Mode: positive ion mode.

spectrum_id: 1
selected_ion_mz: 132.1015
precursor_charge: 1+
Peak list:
62.982; 100%
62.929; 3%
58.064; 2%
57.057; 4%
56.964; 30%
56.049; 24% = C3H6N+ loss of C3H8O2
55.053; 13% = C4H7+ loss of C2H7NO2
54.985; 15%
46.987; 30%
45.979; 13%
45.034; 9% = C2H5O+ loss of C4H9NO
44.070; 2%
44.049; 61% = C2H6N+ loss of C4H8O2
43.054; 62% = C3H7+ loss of C3H7NO2
43.017; 11% = C2H3O+ loss of C4H11NO
42.009; 7%
41.038; 41% = C3H5+ loss of C3H9NO2
//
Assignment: Tentatively Leucine, CC(C)CC(N)C(=O)O or a related isomer (C6H13NO2, [M+H]+). Class: Carboxylic acids and derivatives. RT = 124 s.
Possible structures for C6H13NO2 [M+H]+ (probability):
Leucine, CC(C)CC(N)C(=O)O, p=0.63
Isoleucine, CCC(C)C(N)C(=O)O, p=0.05
not listed, p=0.32

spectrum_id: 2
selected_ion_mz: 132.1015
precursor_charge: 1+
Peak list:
118.940; 3%
118.919; 23%
91.902; 3%
90.977; 53%
86.096; 61% = C5H12N+ loss of CH2O2
82.031; 2%
79.017; 5%
72.044; 23% = C3H6NO+ loss of C3H8O
70.065; 15% = C4H8N+ loss of C2H6O2
69.033; 10% = C4H5O+ loss of C2H9NO
63.006; 8%
62.982; 67%
61.992; 4%
60.985; 7%
56.965; 70%
56.934; 22%
55.934; 28%
53.039; 6% = C4H5+ loss of C2H9NO2
46.986; 7%
44.069; 2%
44.049; 100% = C2H6N+ loss of C4H8O2
43.054; 65% = C3H7+ loss of C3H7NO2
43.017; 26%
42.033; 53% = C2H4N+ loss of C4H10O2
41.038; 40% = C3H5+ loss of C3H9NO2
40.985; 4%
//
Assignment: C6H14NO2+; most likely C6H13NO2 as [M+H]+. No structure assigned. RT = 125 s.
Possible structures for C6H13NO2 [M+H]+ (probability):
N-(2-hydroxyethyl)-N-propylformamide, CCCN(C=O)CCO, p=0.05
Isoleucine, CCC(C)C(N)C(=O)O, p=0.04
Leucine, CC(C)CC(N)C(=O)O, p=0.03
not listed, p=0.88

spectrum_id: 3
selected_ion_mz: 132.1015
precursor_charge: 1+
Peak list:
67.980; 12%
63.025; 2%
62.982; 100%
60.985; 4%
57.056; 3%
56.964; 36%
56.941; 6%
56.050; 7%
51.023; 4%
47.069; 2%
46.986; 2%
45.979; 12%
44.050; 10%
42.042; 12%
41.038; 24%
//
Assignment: The ion is C6H14NO2+. Much of the strong signal is not assigned to this ion. RT = 125 s

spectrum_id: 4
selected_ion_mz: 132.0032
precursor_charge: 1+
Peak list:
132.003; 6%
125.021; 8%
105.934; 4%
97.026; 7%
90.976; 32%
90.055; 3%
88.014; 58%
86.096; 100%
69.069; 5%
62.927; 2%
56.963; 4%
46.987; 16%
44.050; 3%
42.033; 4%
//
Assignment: Reads as salt cluster ion (C3H4NO2Na2+). This scan alone may not settle the call. RT = 125 s

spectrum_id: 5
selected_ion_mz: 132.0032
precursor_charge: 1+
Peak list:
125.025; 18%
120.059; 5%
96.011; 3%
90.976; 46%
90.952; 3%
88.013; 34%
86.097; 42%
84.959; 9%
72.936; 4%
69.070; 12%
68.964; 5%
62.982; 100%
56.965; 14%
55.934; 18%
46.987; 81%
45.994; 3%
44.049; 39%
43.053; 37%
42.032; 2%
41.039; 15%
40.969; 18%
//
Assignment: Reads as salt cluster ion (C3H4NO2Na2+). RT = 126 s

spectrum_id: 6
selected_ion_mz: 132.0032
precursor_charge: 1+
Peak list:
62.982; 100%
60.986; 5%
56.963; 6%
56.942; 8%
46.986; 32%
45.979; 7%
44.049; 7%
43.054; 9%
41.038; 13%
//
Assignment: Likely inorganic or metal-containing ion. This scan alone may not settle the call. RT = 126 s

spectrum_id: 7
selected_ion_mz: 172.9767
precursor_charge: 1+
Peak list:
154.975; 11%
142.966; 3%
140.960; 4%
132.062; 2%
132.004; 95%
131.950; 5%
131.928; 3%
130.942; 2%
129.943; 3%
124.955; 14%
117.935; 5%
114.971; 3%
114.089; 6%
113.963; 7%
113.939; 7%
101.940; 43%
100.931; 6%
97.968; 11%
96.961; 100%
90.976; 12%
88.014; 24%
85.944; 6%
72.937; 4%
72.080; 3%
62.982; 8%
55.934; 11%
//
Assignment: Likely inorganic or metal-containing ion. RT = 126 s

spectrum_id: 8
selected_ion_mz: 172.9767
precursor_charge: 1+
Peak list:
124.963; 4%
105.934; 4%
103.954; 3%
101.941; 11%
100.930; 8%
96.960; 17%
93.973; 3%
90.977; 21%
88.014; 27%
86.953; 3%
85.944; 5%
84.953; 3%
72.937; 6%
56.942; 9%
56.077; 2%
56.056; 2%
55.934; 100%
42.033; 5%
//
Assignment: Likely inorganic or metal-containing ion. RT = 126 s

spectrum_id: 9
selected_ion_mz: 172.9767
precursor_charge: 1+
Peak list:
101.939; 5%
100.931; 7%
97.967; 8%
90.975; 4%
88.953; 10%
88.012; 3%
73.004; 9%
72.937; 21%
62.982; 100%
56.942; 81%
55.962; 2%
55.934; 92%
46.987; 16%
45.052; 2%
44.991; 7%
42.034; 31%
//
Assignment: Likely inorganic or metal-containing ion. RT = 126 s

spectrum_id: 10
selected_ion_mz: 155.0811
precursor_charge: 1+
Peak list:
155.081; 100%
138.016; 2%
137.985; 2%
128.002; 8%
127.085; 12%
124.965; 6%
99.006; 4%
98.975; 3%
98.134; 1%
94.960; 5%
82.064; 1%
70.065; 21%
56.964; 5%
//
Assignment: C7H11N2O2+; most likely C7H10N2O2 as [M+H]+. No structure assigned. RT = 126 s

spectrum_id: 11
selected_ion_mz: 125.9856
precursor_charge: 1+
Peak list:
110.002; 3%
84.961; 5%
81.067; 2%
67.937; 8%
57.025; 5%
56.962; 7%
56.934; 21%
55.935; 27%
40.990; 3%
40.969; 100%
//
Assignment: Likely inorganic or metal-containing ion. RT = 127 s

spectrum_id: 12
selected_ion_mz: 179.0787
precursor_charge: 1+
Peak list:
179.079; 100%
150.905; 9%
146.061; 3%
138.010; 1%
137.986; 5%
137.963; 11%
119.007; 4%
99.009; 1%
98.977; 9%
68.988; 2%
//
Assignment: The ion is C7H12N2NaO2+. Another ion of the same compound would help confirm this. RT = 127 s

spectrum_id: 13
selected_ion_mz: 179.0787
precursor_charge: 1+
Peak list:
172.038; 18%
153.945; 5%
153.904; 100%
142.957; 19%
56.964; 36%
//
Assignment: The ion is C7H12N2NaO2+. Another ion of the same compound would help confirm this. Much of the strong signal is not assigned to this ion. RT = 127 s

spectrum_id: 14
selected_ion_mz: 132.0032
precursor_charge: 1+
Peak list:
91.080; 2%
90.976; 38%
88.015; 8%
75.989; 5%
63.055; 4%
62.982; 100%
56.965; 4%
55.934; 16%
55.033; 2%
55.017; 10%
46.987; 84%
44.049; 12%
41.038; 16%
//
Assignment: Likely inorganic or metal-containing ion. RT = 128 s

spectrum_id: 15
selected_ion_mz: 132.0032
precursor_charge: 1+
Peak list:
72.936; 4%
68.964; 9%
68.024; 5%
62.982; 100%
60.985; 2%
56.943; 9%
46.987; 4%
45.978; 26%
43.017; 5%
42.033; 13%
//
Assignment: Likely inorganic or metal-containing ion. RT = 128 s

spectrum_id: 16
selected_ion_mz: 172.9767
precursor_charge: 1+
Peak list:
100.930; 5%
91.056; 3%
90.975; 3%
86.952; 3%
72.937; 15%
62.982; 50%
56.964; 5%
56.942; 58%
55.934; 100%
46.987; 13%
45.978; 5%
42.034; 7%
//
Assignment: Likely inorganic or metal-containing ion. RT = 129 s

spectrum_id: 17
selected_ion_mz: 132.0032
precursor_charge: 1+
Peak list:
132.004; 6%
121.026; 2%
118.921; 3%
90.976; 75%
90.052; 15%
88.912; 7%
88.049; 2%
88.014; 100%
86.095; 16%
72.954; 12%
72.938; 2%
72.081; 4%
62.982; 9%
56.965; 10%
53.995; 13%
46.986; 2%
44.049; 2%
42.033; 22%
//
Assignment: Reads as salt cluster ion (C3H4NO2Na2+). This scan alone may not settle the call. RT = 129 s

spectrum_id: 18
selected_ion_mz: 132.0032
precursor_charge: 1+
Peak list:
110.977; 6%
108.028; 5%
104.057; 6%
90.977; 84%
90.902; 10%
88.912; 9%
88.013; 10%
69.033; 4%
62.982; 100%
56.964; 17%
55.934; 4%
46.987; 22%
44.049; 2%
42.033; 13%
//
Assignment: Likely inorganic or metal-containing ion. RT = 130 s

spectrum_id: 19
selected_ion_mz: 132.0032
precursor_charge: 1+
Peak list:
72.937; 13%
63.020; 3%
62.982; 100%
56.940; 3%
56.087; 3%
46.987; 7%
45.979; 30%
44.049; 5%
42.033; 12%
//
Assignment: Likely inorganic or metal-containing ion. RT = 130 s

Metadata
Sample origin: Aspergillus section Flavi
MS platform: Agilent Quadrupole Time-of-Flight LC/MS
Study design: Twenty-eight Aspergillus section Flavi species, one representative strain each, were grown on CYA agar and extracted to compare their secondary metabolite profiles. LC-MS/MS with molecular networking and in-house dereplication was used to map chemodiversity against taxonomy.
Medium: Czapek yeast agar (CYA)
Material: agar culture plugs
Time: 7 days
Extract: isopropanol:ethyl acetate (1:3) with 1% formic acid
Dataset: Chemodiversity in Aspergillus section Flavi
